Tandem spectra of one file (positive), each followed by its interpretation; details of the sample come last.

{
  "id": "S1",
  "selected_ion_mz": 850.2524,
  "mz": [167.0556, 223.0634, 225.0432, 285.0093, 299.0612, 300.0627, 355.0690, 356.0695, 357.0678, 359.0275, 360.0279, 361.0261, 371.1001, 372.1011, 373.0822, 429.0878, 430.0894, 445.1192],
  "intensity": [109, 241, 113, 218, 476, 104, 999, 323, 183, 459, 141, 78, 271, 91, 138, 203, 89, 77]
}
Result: Likely siloxane background ion. It comes off at 566 s.

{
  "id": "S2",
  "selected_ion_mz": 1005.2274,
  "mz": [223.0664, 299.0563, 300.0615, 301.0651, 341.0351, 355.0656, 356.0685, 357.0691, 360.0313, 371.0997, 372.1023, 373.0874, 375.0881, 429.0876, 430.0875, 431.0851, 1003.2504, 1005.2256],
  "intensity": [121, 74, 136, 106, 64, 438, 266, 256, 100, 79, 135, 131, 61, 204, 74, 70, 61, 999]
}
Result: Likely siloxane background ion. It comes off at 572 s.

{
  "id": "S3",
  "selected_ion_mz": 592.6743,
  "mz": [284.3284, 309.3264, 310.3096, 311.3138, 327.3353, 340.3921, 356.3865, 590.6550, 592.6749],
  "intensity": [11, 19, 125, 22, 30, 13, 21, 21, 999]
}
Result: Tentative composition C41H86N+. It comes off at 575 s.

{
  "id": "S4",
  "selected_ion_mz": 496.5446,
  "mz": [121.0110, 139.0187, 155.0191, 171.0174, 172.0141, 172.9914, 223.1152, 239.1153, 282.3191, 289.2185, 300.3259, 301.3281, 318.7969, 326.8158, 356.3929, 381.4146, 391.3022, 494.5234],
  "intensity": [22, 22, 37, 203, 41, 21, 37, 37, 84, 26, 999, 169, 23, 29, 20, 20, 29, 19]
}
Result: Tentative composition C33H70NO+. This scan alone may not settle the call. It comes off at 578 s.
Annotated peaks: 300.3259: C19H42NO+

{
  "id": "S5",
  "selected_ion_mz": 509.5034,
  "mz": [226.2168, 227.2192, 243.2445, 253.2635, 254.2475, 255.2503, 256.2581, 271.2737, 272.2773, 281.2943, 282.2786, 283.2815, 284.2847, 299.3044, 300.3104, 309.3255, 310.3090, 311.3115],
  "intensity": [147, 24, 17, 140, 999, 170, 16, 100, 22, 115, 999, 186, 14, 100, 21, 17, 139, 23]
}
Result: Tentatively N-[2-(tetradecanoylamino)ethyl]hexadecanamide, CCCCCCCCCCCCCCCC(=O)NCCNC(=O)CCCCCCCCCCCCC or a related isomer (C32H64N2O2, [M+H]+). Class: Fatty Acyls. It comes off at 580 s.
Structure candidates for C32H64N2O2 [M+H]+, most likely first: N-[2-(tetradecanoylamino)ethyl]hexadecanamide, CCCCCCCCCCCCCCCC(=O)NCCNC(=O)CCCCCCCCCCCCC 50%; none of these 50%
Annotated peaks: 226.2168: C14H28NO+; 253.2635: C16H33N2+; 254.2475: C16H32NO+; 271.2737: C16H35N2O+; 281.2943: C18H37N2+; 282.2786: C18H36NO+

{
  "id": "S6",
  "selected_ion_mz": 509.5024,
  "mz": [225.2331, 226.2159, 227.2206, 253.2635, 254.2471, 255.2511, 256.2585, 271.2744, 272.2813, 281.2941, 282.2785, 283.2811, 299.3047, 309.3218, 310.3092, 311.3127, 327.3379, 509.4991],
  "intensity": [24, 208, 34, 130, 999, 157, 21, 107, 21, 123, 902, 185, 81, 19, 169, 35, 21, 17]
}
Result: Tentatively N-[2-(tetradecanoylamino)ethyl]hexadecanamide, CCCCCCCCCCCCCCCC(=O)NCCNC(=O)CCCCCCCCCCCCC or a related isomer (C32H64N2O2, [M+H]+). Class: Fatty Acyls. It comes off at 581 s.
Structure candidates for C32H64N2O2 [M+H]+, most likely first: N-[2-(tetradecanoylamino)ethyl]hexadecanamide, CCCCCCCCCCCCCCCC(=O)NCCNC(=O)CCCCCCCCCCCCC 50%; none of these 50%
Annotated peaks: 226.2159: C14H28NO+; 253.2635: C16H33N2+; 254.2471: C16H32NO+; 271.2744: C16H35N2O+; 281.2941: C18H37N2+; 282.2785: C18H36NO+; 299.3047: C18H39N2O+; 509.4991: precursor

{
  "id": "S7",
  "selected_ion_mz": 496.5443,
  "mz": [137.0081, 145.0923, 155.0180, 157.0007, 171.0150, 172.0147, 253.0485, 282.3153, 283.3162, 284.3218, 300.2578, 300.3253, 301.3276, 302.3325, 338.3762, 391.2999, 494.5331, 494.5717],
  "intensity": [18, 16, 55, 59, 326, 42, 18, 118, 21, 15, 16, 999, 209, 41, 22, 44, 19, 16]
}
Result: Ion formula C33H70NO+; adduct and structure open. This scan alone may not settle the call. It comes off at 582 s.
Annotated peaks: 282.3153: C19H40N+; 300.3253: C19H42NO+

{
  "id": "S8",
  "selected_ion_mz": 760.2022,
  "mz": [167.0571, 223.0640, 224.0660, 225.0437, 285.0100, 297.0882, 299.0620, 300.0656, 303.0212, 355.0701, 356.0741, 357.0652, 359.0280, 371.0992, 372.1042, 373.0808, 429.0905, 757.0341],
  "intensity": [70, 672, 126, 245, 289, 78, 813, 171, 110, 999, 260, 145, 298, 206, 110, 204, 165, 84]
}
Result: Likely siloxane background ion. It comes off at 584 s.

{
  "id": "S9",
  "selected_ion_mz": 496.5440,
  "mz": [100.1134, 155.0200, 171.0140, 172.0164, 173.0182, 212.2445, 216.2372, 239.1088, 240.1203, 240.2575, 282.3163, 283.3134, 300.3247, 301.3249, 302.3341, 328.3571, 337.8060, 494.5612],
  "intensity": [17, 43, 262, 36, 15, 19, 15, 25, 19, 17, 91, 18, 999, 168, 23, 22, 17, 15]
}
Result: Ion formula C33H70NO+; adduct and structure open. This scan alone may not settle the call. It comes off at 585 s.

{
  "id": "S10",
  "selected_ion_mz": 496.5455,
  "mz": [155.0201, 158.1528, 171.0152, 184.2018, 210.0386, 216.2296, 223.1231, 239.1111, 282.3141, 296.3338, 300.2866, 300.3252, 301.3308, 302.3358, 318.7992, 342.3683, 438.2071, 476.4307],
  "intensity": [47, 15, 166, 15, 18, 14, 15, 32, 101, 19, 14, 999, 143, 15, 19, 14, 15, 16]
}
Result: Ion formula C33H70NO+; adduct and structure open. This scan alone may not settle the call. It comes off at 586 s.
Annotated peaks: 300.3252: C19H42NO+

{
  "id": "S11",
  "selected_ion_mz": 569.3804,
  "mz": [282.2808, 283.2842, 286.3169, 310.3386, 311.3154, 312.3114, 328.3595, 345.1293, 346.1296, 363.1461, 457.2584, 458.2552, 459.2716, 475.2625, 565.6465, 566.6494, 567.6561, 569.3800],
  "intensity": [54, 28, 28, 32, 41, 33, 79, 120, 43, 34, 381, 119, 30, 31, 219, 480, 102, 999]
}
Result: Ion C33H54NaO6+, likely [M+Na]+ of C33H54O6; structure open. It comes off at 587 s.

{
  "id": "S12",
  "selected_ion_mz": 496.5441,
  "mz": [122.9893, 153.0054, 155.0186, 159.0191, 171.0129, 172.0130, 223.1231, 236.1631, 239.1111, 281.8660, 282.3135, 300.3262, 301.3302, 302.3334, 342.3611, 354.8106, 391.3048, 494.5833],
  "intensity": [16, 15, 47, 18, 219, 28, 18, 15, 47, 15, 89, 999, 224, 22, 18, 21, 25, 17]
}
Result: Ion formula C33H70NO+; adduct and structure open. This scan alone may not settle the call. It comes off at 587 s.
Annotated peaks: 300.3262: C19H42NO+

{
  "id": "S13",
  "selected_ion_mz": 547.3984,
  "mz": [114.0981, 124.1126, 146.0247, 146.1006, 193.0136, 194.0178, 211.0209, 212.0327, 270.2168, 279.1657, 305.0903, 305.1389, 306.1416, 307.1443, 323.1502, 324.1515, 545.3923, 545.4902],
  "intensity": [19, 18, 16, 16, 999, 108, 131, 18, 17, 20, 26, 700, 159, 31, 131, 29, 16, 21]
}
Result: Ion C33H55O6+, likely [M+H]+ of C33H54O6; structure open. Class: Benzene and substituted derivatives. It comes off at 588 s.
Structure candidates for C33H54O6 [M+H]+, most likely first: Tris(2-ethylhexyl)trimellitate, CCCCC(CC)COC(=O)c1ccc(C(=O)OCC(CC)CCCC)c(C(=O)OCC(CC)CCCC)c1 27%; trioctyl benzene-1,2,4-tricarboxylate, CCCCCCCCOC(=O)c1ccc(C(=O)OCCCCCCCC)c(C(=O)OCCCCCCCC)c1 19%; tris(6-methylheptyl) benzene-1,2,4-tricarboxylate, CC(C)CCCCCOC(=O)c1ccc(C(=O)OCCCCCC(C)C)c(C(=O)OCCCCCC(C)C)c1 5%; trioctan-2-yl benzene-1,2,4-tricarboxylate, CCCCCCC(C)OC(=O)c1ccc(C(=O)OC(C)CCCCCC)c(C(=O)OC(C)CCCCCC)c1 4%; none of these 45%
Annotated peaks: 193.0136: C9H5O5+; 305.1389: C17H21O5+; 323.1502: C17H23O6+

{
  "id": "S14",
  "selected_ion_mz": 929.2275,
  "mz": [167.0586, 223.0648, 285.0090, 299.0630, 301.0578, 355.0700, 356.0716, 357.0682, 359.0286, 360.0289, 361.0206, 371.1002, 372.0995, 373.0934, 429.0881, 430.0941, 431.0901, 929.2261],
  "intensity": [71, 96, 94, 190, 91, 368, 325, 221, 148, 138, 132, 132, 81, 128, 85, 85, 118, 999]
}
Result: Likely siloxane background ion. It comes off at 588 s.

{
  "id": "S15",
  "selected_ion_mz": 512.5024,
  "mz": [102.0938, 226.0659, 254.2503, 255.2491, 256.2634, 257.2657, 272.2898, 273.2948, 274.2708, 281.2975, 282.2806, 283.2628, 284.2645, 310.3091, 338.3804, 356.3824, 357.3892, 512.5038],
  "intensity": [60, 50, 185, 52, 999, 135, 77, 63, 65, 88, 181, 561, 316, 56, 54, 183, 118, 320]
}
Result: Ion formula C32H66NO3+; adduct and structure open. This scan alone may not settle the call. It comes off at 593 s.
Annotated peaks: 256.2634: C16H34NO+; 282.2806: C18H36NO+; 283.2628: C18H35O2+; 338.3804: C23H48N+; 512.5038: precursor

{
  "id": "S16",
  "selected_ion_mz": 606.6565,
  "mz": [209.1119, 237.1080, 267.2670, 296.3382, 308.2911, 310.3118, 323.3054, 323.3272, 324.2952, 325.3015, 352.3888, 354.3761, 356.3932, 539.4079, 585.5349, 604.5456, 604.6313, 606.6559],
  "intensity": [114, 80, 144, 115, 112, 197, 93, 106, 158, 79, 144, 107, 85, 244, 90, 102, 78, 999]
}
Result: Likely siloxane background ion. This scan alone may not settle the call. It comes off at 599 s.

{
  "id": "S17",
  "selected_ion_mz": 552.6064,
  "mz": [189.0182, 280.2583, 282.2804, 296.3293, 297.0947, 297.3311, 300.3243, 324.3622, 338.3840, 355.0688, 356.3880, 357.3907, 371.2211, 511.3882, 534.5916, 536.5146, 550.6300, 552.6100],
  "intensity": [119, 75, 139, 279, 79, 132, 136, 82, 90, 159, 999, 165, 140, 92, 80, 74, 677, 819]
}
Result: Tentative composition C37H78NO+. It comes off at 600 s.

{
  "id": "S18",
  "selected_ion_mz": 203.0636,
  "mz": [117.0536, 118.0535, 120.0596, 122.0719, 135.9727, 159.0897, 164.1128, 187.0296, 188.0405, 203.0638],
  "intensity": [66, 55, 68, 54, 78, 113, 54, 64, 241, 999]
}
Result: Ion C11H11N2S+, likely [M+H]+ of C11H10N2S; structure open. It comes off at 600 s.

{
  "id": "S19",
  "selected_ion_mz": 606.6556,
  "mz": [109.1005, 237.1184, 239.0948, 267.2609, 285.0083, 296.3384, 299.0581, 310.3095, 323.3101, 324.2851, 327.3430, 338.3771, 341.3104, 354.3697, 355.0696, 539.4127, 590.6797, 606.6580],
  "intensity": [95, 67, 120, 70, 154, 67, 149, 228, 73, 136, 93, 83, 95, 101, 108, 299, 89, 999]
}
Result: Likely siloxane background ion. This scan alone may not settle the call. It comes off at 601 s.

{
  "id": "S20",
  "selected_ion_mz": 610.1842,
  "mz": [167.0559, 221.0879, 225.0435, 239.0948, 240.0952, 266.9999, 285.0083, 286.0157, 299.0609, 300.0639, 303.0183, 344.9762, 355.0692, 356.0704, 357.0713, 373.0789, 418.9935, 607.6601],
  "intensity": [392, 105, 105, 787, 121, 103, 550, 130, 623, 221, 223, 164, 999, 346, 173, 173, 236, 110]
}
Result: Likely siloxane background ion. This scan alone may not settle the call. It comes off at 602 s.

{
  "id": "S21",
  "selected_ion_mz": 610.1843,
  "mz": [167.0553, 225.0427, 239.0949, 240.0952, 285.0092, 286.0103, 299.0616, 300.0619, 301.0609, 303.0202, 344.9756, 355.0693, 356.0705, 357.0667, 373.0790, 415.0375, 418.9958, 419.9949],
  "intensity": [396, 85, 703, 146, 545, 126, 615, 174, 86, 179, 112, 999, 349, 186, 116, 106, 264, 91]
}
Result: Likely siloxane background ion. This scan alone may not settle the call. It comes off at 604 s.

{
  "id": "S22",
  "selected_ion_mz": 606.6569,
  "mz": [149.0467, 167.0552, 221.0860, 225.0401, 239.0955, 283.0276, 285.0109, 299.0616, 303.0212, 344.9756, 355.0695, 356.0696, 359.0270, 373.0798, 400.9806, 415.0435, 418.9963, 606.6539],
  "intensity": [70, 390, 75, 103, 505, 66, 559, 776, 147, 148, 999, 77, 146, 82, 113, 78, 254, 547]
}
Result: Likely siloxane background ion. It comes off at 607 s.

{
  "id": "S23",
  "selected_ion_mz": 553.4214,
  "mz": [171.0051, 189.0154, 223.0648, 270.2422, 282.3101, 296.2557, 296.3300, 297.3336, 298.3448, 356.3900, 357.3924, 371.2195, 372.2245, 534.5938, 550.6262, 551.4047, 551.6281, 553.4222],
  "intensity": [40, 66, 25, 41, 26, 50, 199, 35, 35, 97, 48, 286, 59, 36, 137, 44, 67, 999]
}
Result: Tentative composition C34H58NaO4+. It comes off at 607 s.

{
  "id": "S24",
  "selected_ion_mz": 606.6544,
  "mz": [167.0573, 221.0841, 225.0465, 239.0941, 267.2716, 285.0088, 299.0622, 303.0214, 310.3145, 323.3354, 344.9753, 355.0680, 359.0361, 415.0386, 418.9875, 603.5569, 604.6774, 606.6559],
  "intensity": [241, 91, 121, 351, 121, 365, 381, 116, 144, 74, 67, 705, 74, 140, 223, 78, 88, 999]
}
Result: Likely siloxane background ion. It comes off at 609 s.

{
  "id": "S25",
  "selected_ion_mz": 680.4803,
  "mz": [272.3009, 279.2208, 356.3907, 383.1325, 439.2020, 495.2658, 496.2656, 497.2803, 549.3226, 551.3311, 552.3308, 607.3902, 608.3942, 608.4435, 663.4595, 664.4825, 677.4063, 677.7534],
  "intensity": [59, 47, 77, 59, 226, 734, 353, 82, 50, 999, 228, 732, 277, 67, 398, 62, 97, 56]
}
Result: [M+NH4]+ of C42H63O4P, probably Tris(2,4-di-tert-butylphenyl)phosphate, CC(C)(C)c1ccc(OP(=O)(Oc2ccc(C(C)(C)C)cc2C(C)(C)C)Oc2ccc(C(C)(C)C)cc2C(C)(C)C)c(C(C)(C)C)c1. Class: Organic phosphoric acids and derivatives. It comes off at 617 s.
Structure candidates for C42H63O4P [M+NH4]+, most likely first: Tris(2,4-di-tert-butylphenyl)phosphate, CC(C)(C)c1ccc(OP(=O)(Oc2ccc(C(C)(C)C)cc2C(C)(C)C)Oc2ccc(C(C)(C)C)cc2C(C)(C)C)c(C(C)(C)C)c1 78%; none of these 22%
Annotated peaks: 356.3907: C23H50NO+; 439.2020: C26H32O4P+; 495.2658: C30H40O4P+; 497.2803: C30H42O4P+; 551.3311: C34H48O4P+; 607.3902: C38H56O4P+ loss of C4H11N

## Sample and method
Acquired on: maXis
Study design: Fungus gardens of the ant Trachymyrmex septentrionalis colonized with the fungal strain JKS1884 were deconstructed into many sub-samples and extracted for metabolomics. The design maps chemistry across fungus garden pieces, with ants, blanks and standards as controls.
Run type: blank
Method: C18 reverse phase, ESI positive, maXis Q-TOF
Data set: 3D Trachymyrmex septentrionalis fungus garden colonized with JKS1884 - deconstruction
